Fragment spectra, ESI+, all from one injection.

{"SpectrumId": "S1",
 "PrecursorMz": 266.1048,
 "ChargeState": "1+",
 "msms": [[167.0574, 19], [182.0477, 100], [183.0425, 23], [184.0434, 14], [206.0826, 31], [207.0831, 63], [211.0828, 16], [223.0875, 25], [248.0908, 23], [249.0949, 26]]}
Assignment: Mass differences fit C2H4O2 to 206.0826. It comes off at 1.3 min.

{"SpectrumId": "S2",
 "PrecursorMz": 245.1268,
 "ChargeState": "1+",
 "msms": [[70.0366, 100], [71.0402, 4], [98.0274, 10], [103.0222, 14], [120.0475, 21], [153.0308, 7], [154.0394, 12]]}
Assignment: Tentative composition C14H17N2O2+. A better scan would help confirm this. Much of the strong signal is not assigned to this ion. It comes off at 1.3 min.

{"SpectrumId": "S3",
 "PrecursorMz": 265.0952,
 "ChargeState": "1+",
 "msms": [[50.9979, 14], [57.0067, 37], [119.9982, 24], [140.0190, 24], [167.0238, 93], [168.0302, 20], [182.0469, 13], [205.0400, 40], [206.0471, 100], [207.0541, 14, "C13H7N2O+ loss of C3H6O"]]}
Assignment: Tentatively Perlolyrine, OCc1ccc(-c2nccc3c2[nH]c2ccccc23)o1 (C16H12N2O2, [M+H]+). A better scan would help confirm this. Estimated probability 0.64. It comes off at 1.3 min.
Candidates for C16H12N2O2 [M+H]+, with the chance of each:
- 0.64 Perlolyrine, OCc1ccc(-c2nccc3c2[nH]c2ccccc23)o1
- 0.36 not listed

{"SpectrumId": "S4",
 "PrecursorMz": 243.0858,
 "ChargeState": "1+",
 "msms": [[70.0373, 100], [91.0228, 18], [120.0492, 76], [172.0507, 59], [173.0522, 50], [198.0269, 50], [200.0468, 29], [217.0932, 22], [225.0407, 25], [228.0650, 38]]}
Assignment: The ion is C12H11N4O2+. A better scan would help confirm this. It comes off at 1.3 min.

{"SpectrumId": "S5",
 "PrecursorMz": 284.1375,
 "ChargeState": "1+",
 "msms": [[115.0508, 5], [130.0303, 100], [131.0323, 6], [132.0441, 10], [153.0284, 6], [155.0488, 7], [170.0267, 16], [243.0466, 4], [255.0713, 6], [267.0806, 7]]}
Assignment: The ion is C16H18N3O2+. A better scan would help confirm this. It comes off at 1.3 min.

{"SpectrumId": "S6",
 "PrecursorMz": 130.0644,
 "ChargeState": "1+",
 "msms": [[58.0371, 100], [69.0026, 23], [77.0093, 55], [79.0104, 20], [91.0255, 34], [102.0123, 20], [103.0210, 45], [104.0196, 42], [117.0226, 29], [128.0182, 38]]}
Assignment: Tentative composition C9H8N+. A better scan would help confirm this. Much of the strong signal is not assigned to this ion. It comes off at 1.4 min.

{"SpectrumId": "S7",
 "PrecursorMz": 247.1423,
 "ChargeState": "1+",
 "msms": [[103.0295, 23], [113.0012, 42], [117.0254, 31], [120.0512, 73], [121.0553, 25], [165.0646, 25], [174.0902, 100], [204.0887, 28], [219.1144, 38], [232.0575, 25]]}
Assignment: Tentative composition C14H19N2O2+. A better scan would help confirm this. Much of the strong signal is not assigned to this ion. It comes off at 1.4 min.

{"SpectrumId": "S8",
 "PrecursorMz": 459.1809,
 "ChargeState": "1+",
 "msms": [[183.0579, 1], [195.0645, 1, "C10H11O4+"], [213.0699, 3, "C17H9+"], [269.0982, 14, "C11H18NaO6+"], [299.0716, 1, "C11H16NaO8+"], [299.1114, 8], [300.1018, 1], [355.1365, 7], [356.1367, 2], [459.1848, 100, "C19H32NaO11+ (precursor)"]]}
Assignment: [M+Na]+ of C19H32O11; a weak lead is CC(O)CC(=O)OC(C)CC(=O)OC(C)CC(=O)OC(C)CC(=O)OCC(O)CO or something close to it. Class: Carboxylic acids and derivatives. Estimated probability 0.50. It comes off at 1.4 min.
Candidates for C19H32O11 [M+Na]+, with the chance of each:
- 0.39 CC(O)CC(=O)OC(C)CC(=O)OC(C)CC(=O)OC(C)CC(=O)OCC(O)CO
- 0.61 not listed

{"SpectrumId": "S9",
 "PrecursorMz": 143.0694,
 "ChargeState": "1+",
 "msms": [[57.0310, 24], [59.0728, 5], [60.0765, 6], [69.0322, 100, "C4H5O+ loss of C3H6O2"], [70.0359, 7], [86.0927, 5], [87.0420, 16], [91.0550, 19]]}
Assignment: The ion is C7H11O3+. A better scan would help confirm this. Estimated probability 0.97. It comes off at 1.4 min.
Candidates, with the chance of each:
- 0.18 Glycidyl methacrylate, C=C(C)C(=O)OCC1CO1 as [M+H]+
- 0.03 1,3-dihydroxypropan-2-yl (Z)-but-2-enoate, CC=CC(=O)OC(CO)CO as [M+H-H2O]+
- 0.79 not listed

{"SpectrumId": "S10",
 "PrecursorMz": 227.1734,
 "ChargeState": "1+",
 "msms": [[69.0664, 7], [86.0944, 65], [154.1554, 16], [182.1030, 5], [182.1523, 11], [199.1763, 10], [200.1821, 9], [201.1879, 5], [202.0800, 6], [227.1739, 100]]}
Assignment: The ion is C12H23N2O2+. A better scan would help confirm this. It comes off at 1.5 min.

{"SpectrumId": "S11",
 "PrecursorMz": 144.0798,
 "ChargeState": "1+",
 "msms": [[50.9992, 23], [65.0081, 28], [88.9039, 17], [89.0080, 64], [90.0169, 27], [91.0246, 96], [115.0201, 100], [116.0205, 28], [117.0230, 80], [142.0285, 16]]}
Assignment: Tentative composition C10H10N+. A better scan would help confirm this. Much of the strong signal is not assigned to this ion. It comes off at 1.5 min.

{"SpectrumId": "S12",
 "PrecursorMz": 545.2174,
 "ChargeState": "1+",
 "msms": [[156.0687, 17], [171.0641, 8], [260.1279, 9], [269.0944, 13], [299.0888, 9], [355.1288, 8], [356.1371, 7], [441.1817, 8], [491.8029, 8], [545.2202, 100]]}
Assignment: The ion is C23H38NaO13+. A better scan would help confirm this. It comes off at 1.6 min.

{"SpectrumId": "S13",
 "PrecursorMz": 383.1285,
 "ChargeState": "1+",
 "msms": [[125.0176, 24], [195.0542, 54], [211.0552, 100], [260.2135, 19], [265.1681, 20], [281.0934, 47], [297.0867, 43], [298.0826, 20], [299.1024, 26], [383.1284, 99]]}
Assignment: Tentative composition C16H24NaO9+. A better scan would help confirm this. It comes off at 1.6 min.

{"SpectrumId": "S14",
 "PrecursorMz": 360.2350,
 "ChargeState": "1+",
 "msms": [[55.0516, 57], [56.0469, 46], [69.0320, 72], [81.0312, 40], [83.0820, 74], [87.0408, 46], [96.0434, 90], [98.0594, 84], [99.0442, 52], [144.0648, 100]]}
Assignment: Unknown. It comes off at 1.6 min.

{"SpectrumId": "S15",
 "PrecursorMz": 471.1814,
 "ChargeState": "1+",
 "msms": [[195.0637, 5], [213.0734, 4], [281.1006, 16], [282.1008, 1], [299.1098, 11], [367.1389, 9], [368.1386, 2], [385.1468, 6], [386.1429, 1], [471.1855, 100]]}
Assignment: [M+Na]+ of C20H32O11, probably CC(O)CC(=O)OC(C)CC(=O)OC(C)CC(=O)OC(C)CC(=O)OC(C)CC(=O)O. Class: Carboxylic acids and derivatives. Estimated probability 0.78. It comes off at 1.7 min.
Candidates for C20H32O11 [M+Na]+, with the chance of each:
- 0.78 CC(O)CC(=O)OC(C)CC(=O)OC(C)CC(=O)OC(C)CC(=O)OC(C)CC(=O)O
- 0.22 not listed

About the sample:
Organism: Antarctic bacteria
Acquired on: Agilent QTOF
Preparation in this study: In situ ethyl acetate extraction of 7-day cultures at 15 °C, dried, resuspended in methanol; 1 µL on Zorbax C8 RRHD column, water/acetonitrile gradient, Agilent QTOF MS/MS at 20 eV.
Medium: YEME
Treatment: untreated control
Study: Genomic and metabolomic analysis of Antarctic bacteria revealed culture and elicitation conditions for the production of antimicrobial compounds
